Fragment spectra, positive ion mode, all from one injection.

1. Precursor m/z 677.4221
strong (>30%): 124.9989 [C2H6O4P+] 169.0249 [C4H10O5P+] 133.0850 [C6H13O3+] 89.0589 [C4H9O2+]
medium (5-30%): 213.0509 [C6H14O6P+] 257.0768 [C8H18O7P+] 71.0849 [C5H11+] 575.4084 85.1004 [C6H13+] 301.1028 [C10H22O8P+] 177.1109 [C8H17O4+] 170.0283 57.0694 [C4H9+] 126.0021
weak (<5%): 275.0875 [C8H20O8P+] 134.0883 90.0623 258.0814 319.1140 231.0605 87.0433 98.9836 214.0542 576.4186 302.1056 363.1381 117.0902 178.1145
Annotation: [M+H]+ of C31H65O13P; a weak lead is CCCCCCCCCCCCCOCCOCCOCCOCCOCCOCCOCCOCCOCCOP(=O)(O)O or something close to it. It comes off at 9.9 min.
Structure candidates for C31H65O13P [M+H]+, most likely first: CCCCCCCCCCCCCOCCOCCOCCOCCOCCOCCOCCOCCOCCOP(=O)(O)O: 66% | other: 34%

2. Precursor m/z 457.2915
strong (>30%): 275.0876 [C8H20O8P+] 89.0590 [C4H9O2+] 124.9990 [C2H6O4P+] 169.0251 [C4H10O5P+] 133.0851 [C6H13O3+]
medium (5-30%): 177.1111 [C8H17O4+] 231.0616 [C6H16O7P+] 71.0849 [C5H11+] 187.0356 [C4H12O6P+] 85.1005 [C6H13+] 213.0512 [C6H14O6P+] 276.0909 57.0694 [C4H9+] 98.9834 [H4O4P+] 257.0773 [C8H18O7P+]
weak (<5%): 457.2903 [precursor] 143.0095 107.0695 134.0884 90.0622
Annotation: [M+H]+ of C21H45O8P; a weak lead is CCCCCCCCCCCCCOCCOCCOCCOCCOP(=O)(O)O or something close to it. It comes off at 9.9 min.
Structure candidates for C21H45O8P [M+H]+, most likely first: CCCCCCCCCCCCCOCCOCCOCCOCCOP(=O)(O)O: 32% | CC(C)CCCCCCCCCCOCCOCCOCCOCCOP(=O)(O)O (in silico): 3% | other: 65%

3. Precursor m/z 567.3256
strong (>30%): 567.3234 [precursor] 487.3576 [C25H52NaO7+ (loss of HPO3)] 367.1107 [C12H25NaO9P+]
medium (5-30%): 488.3609 368.1140
weak (<5%): 425.3211 [C23H46NaO5+] 549.3131 [C25H51NaO9P+ (loss of H2O)] 489.3637 323.0844 469.3473 385.1211
Annotation: Ion formula probably C25H53NaO10P+. It comes off at 9.9 min.
Structure candidates for C25H53O10P [M+Na]+, most likely first: CCCCCCCCCCCCCOCCOCCOCCOCCOCCOCCOP(=O)(O)O: 33% | CC(C)CCCCCCCCCCOCCOCCOCCOCCOCCOCCOP(=O)(O)O: 5% | other: 62%

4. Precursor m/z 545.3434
strong (>30%): 124.9990 [C2H6O4P+] 169.0250 [C4H10O5P+] 89.0589 [C4H9O2+] 133.0850 [C6H13O3+] 363.1393 [C12H28O10P+]
medium (5-30%): 213.0510 [C6H14O6P+] 177.1111 [C8H17O4+] 257.0771 [C8H18O7P+] 71.0849 [C5H11+] 85.1004 [C6H13+] 231.0615 [C6H16O7P+] 275.0877 [C8H20O8P+] 364.1425 319.1133 [C10H24O9P+] 57.0694 [C4H9+] 301.1029 [C10H22O8P+] 187.0354 [C4H12O6P+] 170.0284
weak (<5%): 134.0884 90.0623 545.3453 [precursor] 98.9834 87.0434 117.0901 143.0095 126.0023 73.0642 258.0800
Annotation: [M+H]+ of C25H53O10P; a weak lead is CCCCCCCCCCCCCOCCOCCOCCOCCOCCOCCOP(=O)(O)O or something close to it. It comes off at 10.0 min.
Structure candidates for C25H53O10P [M+H]+, most likely first: CCCCCCCCCCCCCOCCOCCOCCOCCOCCOCCOP(=O)(O)O: 18% | CC(C)CCCCCCCCCCOCCOCCOCCOCCOCCOCCOP(=O)(O)O: 8% | other: 74%

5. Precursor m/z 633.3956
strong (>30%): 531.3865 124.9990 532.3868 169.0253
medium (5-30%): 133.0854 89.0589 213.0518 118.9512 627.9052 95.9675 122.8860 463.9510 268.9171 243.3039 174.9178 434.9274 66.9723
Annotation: Low-mass fragments fit 133.0854 C6H13O3+, 89.0589 C4H9O2+. Possible markers: 133.0854 (polyethylene glycol unit), 89.0589 (polyethylene glycol unit). It comes off at 9.9 min.

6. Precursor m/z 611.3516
strong (>30%): 611.3497 [precursor] 531.3837 [C27H56NaO8+ (loss of HPO3)] 411.1369 [C14H29NaO10P+]
medium (5-30%): 532.3871 469.3474 [C25H50NaO6+] 412.1401 593.3394 [C27H55NaO10P+ (loss of H2O)]
weak (<5%): 367.1106 [C12H25NaO9P+] 533.3906 323.0851 513.3740 470.3507 594.3430
Annotation: Ion formula probably C27H57NaO11P+. It comes off at 10.0 min.
Structure candidates for C27H57O11P [M+Na]+, most likely first: CCCCCCCCCCCCCOCCOCCOCCOCCOCCOCCOCCOP(=O)(O)O (in silico): 14% | other: 86%

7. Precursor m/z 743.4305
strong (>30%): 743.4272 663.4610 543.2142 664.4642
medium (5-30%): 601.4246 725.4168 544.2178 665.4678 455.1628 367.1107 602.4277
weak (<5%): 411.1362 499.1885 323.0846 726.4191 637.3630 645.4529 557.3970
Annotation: Precursor loses H2O to 725.4168, HPO3 to 663.4610. It comes off at 9.9 min.

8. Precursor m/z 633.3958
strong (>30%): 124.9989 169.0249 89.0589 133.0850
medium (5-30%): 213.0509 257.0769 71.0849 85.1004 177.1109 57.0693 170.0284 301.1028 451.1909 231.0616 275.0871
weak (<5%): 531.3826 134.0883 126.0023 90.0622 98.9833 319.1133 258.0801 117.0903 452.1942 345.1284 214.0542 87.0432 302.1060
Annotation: Low-mass fragments fit 133.0850 C6H13O3+, 89.0589 C4H9O2+, 85.1004 C6H13+, 71.0849 C5H11+, 57.0693 C4H9+. Possible markers: 133.0850 (polyethylene glycol unit), 89.0589 (polyethylene glycol unit). Candidate ion formulas, none certain: C34H58NaO9+ (score 0.22, explains 88%). It comes off at 9.9 min.

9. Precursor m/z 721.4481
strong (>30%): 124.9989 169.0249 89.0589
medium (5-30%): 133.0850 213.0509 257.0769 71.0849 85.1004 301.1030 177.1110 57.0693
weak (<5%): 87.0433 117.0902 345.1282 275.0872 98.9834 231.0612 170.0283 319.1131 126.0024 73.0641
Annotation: Low-mass fragments fit 133.0850 C6H13O3+, 89.0589 C4H9O2+, 85.1004 C6H13+, 71.0849 C5H11+, 57.0693 C4H9+. Possible markers: 133.0850 (polyethylene glycol unit), 89.0589 (polyethylene glycol unit). Candidate ion formulas, none certain: C33H70O14P+ (score 0.27, explains 95%). It comes off at 10.0 min.

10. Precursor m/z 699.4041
strong (>30%): 699.4008 [precursor] 619.4350 [C31H64NaO10+ (loss of HPO3)] 499.1882 [C18H37NaO12P+]
medium (5-30%): 620.4382 557.3983 [C29H58NaO8+] 500.1914 681.3897 [C31H63NaO12P+ (loss of H2O)] 411.1367 [C14H29NaO10P+] 367.1105 [C12H25NaO9P+] 621.4418
weak (<5%): 455.1622 [C16H33NaO11P+] 558.4014 682.3928 323.0850 593.3399 601.4228 513.3729 501.1954
Annotation: [M+Na]+ of C31H65O13P; a weak lead is CCCCCCCCCCCCCOCCOCCOCCOCCOCCOCCOCCOCCOCCOP(=O)(O)O or something close to it. It comes off at 10.0 min.
Structure candidates for C31H65O13P [M+Na]+, most likely first: CCCCCCCCCCCCCOCCOCCOCCOCCOCCOCCOCCOCCOCCOP(=O)(O)O: 55% | other: 45%

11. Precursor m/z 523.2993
strong (>30%): 523.2974 [precursor] 443.3317 [C23H48NaO6+ (loss of HPO3)]
medium (5-30%): 323.0847 [C10H21NaO8P+] 444.3351
weak (<5%): 381.2954 [C21H42NaO4+] 324.0883 341.0952 505.2868 425.3212
Annotation: C23H49NaO9P+; most likely C23H49O9P as [M+Na]+. No structure assigned. It comes off at 10.0 min.
Structure candidates for C23H49O9P [M+Na]+, most likely first: CCCCCCCCCCCCCOCCOCCOCCOCCOCCOP(=O)(O)O: 32% | CC(C)CCCCCCCCCCOCCOCCOCCOCCOCCOP(=O)(O)O (in silico): 5% | other: 63%

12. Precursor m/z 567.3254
strong (>30%): 567.3239 [precursor] 487.3581 [C25H52NaO7+ (loss of HPO3)] 367.1110 [C12H25NaO9P+]
medium (5-30%): 488.3614 368.1144 425.3218 [C23H46NaO5+]
weak (<5%): 549.3142 [C25H51NaO9P+ (loss of H2O)] 323.0850 [C10H21NaO8P+] 489.3640 469.3478 385.1209
Annotation: Ion formula probably C25H53NaO10P+. It comes off at 9.9 min.
Structure candidates for C25H53O10P [M+Na]+, most likely first: CCCCCCCCCCCCCOCCOCCOCCOCCOCCOCCOP(=O)(O)O: 33% | CC(C)CCCCCCCCCCOCCOCCOCCOCCOCCOCCOP(=O)(O)O: 5% | other: 62%

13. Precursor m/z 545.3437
strong (>30%): 124.9991 [C2H6O4P+] 169.0252 [C4H10O5P+] 89.0590 [C4H9O2+] 133.0852 [C6H13O3+] 363.1396 [C12H28O10P+]
medium (5-30%): 213.0511 [C6H14O6P+] 177.1113 [C8H17O4+] 257.0773 [C8H18O7P+] 71.0850 [C5H11+] 85.1005 [C6H13+] 231.0617 [C6H16O7P+] 364.1433 57.0694 [C4H9+] 275.0877 [C8H20O8P+] 319.1135 [C10H24O9P+] 301.1032 [C10H22O8P+] 187.0358 [C4H12O6P+] 170.0286 134.0884
weak (<5%): 90.0623 545.3455 [precursor] 126.0024 98.9835 117.0902 178.1147 258.0805 143.0097 214.0545
Annotation: [M+H]+ of C25H53O10P; a weak lead is CCCCCCCCCCCCCOCCOCCOCCOCCOCCOCCOP(=O)(O)O or something close to it. It comes off at 9.9 min.
Structure candidates for C25H53O10P [M+H]+, most likely first: CCCCCCCCCCCCCOCCOCCOCCOCCOCCOCCOP(=O)(O)O: 18% | CC(C)CCCCCCCCCCOCCOCCOCCOCCOCCOCCOP(=O)(O)O: 8% | other: 74%

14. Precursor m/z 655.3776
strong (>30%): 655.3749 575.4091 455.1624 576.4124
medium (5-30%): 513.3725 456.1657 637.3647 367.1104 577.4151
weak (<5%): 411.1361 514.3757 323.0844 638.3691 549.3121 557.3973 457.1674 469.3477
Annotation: Precursor loses H2O to 637.3647, HPO3 to 575.4091. It comes off at 9.9 min.

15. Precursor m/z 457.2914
strong (>30%): 275.0876 [C8H20O8P+] 89.0590 [C4H9O2+] 124.9990 [C2H6O4P+] 169.0251 [C4H10O5P+] 133.0851 [C6H13O3+]
medium (5-30%): 177.1112 [C8H17O4+] 71.0849 [C5H11+] 85.1005 [C6H13+] 231.0616 [C6H16O7P+] 187.0356 [C4H12O6P+] 213.0511 [C6H14O6P+] 257.0772 [C8H18O7P+] 98.9834 [H4O4P+] 276.0909 57.0694 [C4H9+]
weak (<5%): 457.2895 [precursor] 143.0095 90.0621 134.0884 107.0696
Annotation: [M+H]+ of C21H45O8P; a weak lead is CCCCCCCCCCCCCOCCOCCOCCOCCOP(=O)(O)O or something close to it. It comes off at 9.9 min.
Structure candidates for C21H45O8P [M+H]+, most likely first: CCCCCCCCCCCCCOCCOCCOCCOCCOP(=O)(O)O: 32% | CC(C)CCCCCCCCCCOCCOCCOCCOCCOP(=O)(O)O (in silico): 3% | other: 65%

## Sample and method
Source given for the study: environmental samples
Mass spectrometer: LTQ Orbitrap Elite
Sample: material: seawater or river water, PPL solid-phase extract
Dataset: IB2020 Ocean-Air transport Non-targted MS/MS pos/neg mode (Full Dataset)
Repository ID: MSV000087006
